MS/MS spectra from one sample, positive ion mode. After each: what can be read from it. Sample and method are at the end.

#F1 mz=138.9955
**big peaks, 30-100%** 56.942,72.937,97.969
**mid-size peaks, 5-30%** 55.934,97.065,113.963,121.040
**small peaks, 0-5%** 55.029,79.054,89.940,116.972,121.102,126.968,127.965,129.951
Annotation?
Likely iron adduct ion: FeC4H7N2+. Confidence 0.89.

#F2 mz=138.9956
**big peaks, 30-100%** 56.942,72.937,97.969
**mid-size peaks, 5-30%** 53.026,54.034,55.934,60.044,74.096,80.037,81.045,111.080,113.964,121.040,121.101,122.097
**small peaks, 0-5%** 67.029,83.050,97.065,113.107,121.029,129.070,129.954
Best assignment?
Likely iron adduct ion: FeC4H7N2+. Confidence 0.89.

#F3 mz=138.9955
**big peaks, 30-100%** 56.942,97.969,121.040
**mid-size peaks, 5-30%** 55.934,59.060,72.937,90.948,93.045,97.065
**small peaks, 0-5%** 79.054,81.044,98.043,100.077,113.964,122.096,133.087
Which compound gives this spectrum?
Unknown.

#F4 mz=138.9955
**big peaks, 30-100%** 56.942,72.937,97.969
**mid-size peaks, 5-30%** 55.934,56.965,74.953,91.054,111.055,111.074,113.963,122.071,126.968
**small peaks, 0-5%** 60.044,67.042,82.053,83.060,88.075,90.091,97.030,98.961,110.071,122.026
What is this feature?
Reads as inorganic or metal-containing ion. Confidence 0.80.

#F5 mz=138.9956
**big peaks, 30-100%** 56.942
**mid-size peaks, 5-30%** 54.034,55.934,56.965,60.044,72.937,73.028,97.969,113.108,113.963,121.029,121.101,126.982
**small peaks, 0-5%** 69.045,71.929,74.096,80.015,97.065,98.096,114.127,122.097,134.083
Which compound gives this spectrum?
Likely iron adduct ion: FeC4H7N2+. Confidence 0.89.

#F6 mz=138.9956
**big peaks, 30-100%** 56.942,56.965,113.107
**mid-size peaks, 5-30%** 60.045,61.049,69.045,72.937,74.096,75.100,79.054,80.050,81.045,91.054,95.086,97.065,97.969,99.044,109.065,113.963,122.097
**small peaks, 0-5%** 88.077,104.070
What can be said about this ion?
No annotation.

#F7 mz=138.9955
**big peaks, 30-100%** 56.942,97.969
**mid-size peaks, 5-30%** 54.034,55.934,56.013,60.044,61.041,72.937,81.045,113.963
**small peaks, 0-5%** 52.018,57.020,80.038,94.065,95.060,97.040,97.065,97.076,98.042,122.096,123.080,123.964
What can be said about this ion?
Likely iron adduct ion: FeC4H7N2+. Confidence 0.89.

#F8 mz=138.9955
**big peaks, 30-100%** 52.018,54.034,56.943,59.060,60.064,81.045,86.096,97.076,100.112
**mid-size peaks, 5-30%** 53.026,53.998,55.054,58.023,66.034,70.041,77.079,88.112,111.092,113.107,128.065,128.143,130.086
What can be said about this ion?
Small ions: 52.018 C3H2N+.
